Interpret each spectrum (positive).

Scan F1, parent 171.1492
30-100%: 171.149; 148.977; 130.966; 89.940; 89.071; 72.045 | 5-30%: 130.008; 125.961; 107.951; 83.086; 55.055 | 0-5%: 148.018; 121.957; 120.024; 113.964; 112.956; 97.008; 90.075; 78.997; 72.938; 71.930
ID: Small ions: 89.071 C3H9N2O+, 83.086 C6H11+, 72.045 C3H6NO+. No formula scored well. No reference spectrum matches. It comes off at 252 s.

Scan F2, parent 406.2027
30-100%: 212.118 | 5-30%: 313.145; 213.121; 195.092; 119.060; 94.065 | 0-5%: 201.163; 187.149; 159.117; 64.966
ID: Small ions: 119.060 C7H7N2+, 94.065 C6H8N+. No formula scored well. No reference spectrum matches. It comes off at 252 s.

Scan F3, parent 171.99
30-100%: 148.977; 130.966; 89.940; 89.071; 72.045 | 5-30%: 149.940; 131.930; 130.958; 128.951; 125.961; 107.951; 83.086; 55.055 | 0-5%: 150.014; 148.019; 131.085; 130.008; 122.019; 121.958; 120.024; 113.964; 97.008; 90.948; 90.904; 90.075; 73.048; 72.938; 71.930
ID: Reads as inorganic or metal-containing ion. It comes off at 253 s.

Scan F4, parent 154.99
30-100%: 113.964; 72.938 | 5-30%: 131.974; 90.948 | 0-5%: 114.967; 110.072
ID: Reads as inorganic or metal-containing ion. It comes off at 253 s.

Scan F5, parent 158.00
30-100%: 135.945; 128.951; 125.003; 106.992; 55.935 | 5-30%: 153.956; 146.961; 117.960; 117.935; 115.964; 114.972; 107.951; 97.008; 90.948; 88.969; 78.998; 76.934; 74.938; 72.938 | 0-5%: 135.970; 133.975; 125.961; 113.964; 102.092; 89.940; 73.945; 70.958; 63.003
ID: Reads as inorganic or metal-containing ion. It comes off at 253 s.

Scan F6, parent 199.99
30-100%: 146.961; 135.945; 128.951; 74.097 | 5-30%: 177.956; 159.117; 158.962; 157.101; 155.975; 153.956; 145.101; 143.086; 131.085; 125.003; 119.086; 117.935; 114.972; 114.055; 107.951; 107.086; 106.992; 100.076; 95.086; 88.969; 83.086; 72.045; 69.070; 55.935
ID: Reads as iron adduct ion (FeC4H13O3Cl+). It comes off at 254 s.

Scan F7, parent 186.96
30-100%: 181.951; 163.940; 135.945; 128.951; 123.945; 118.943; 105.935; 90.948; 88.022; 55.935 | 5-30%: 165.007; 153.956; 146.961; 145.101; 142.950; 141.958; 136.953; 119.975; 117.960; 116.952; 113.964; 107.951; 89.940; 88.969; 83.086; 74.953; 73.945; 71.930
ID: Reads as inorganic or metal-containing ion. It comes off at 254 s.

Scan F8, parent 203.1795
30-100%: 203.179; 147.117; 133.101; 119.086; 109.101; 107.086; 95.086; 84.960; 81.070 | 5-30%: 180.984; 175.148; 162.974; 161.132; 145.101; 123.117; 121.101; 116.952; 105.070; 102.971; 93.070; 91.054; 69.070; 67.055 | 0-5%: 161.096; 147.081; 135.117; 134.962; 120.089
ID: Small ions: 161.132 C12H17+, 147.117 C11H15+, 145.101 C11H13+, 123.117 C9H15+, 119.086 C9H11+, 109.101 C8H13+, 107.086 C8H11+, 105.070 C8H9+, 95.086 C7H11+, 93.070 C7H9+, 91.054 C7H7+, 81.070 C6H9+, 69.070 C5H9+. No formula scored well. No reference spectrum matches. It comes off at 255 s.

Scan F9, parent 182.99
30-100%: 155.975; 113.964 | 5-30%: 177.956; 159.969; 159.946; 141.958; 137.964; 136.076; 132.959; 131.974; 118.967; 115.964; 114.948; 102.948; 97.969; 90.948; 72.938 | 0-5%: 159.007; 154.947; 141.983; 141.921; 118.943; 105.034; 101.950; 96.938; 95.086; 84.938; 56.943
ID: Reads as inorganic or metal-containing ion. It comes off at 255 s.

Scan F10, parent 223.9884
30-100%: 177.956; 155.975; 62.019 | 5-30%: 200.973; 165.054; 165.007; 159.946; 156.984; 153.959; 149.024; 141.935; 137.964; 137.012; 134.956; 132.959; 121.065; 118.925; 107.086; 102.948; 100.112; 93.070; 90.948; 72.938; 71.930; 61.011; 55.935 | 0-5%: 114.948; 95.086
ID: Reads as inorganic or metal-containing ion. It comes off at 255 s.

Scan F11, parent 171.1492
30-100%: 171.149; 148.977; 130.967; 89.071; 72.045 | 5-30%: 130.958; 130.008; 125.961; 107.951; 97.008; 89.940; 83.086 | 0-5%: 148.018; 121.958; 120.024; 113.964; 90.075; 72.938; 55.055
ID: Small ions: 89.071 C3H9N2O+, 83.086 C6H11+, 72.045 C3H6NO+. No formula scored well. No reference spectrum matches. It comes off at 256 s.

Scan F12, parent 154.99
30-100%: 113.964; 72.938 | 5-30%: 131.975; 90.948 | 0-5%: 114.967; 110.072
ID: Reads as inorganic or metal-containing ion. It comes off at 256 s.

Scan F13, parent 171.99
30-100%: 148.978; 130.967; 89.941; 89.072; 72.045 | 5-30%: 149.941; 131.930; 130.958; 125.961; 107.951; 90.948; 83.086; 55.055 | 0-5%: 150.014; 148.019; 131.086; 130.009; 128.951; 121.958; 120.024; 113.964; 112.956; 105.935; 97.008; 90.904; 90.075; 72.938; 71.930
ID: Reads as inorganic or metal-containing ion. It comes off at 256 s.

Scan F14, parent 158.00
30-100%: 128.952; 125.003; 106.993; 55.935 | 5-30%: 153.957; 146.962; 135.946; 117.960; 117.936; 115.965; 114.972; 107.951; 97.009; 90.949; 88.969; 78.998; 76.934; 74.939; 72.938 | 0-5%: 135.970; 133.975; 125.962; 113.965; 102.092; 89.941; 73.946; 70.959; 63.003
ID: Reads as inorganic or metal-containing ion. It comes off at 257 s.

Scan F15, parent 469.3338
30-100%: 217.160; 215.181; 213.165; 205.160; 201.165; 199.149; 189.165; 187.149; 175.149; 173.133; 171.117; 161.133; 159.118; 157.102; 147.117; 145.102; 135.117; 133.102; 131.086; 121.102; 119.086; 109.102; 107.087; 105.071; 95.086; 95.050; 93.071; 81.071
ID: Small ions: 171.117 C13H15+, 161.133 C12H17+, 159.118 C12H15+, 157.102 C12H13+, 147.117 C11H15+, 145.102 C11H13+, 131.086 C10H11+, 109.102 C8H13+. No formula scored well. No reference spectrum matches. It comes off at 257 s.

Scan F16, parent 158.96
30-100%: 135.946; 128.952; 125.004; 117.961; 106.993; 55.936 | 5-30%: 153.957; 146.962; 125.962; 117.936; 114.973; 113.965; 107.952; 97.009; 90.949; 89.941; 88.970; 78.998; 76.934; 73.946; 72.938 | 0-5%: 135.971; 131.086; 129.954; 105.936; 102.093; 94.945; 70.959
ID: Reads as inorganic or metal-containing ion. It comes off at 257 s.

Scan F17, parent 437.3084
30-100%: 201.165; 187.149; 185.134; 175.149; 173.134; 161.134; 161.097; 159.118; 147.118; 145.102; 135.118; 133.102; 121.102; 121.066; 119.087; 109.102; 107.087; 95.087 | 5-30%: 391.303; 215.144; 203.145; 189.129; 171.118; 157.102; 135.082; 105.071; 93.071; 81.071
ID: No formula scored well. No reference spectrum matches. It comes off at 257 s.

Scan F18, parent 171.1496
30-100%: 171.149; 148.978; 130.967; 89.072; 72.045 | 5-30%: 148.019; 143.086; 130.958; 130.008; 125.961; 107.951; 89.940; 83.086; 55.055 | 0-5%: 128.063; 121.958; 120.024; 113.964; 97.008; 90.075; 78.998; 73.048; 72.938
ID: Small ions: 89.072 C3H9N2O+, 83.086 C6H11+. No formula scored well. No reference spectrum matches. It comes off at 259 s.

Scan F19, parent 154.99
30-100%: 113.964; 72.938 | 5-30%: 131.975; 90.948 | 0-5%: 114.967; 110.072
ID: Reads as inorganic or metal-containing ion. It comes off at 260 s.

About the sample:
Organism: Euphorbiaceae
Mass spectrometer: Q-Exactive Plus
Preparation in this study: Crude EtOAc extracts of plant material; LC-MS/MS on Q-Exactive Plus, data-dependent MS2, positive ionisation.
Material: plant crude extract
Method: Q-Exactive Plus, ddMS2, positive mode
Setting: New Caledonia
Extract: ethyl acetate
Data set: New Caledonian Euphorbiaceae part2
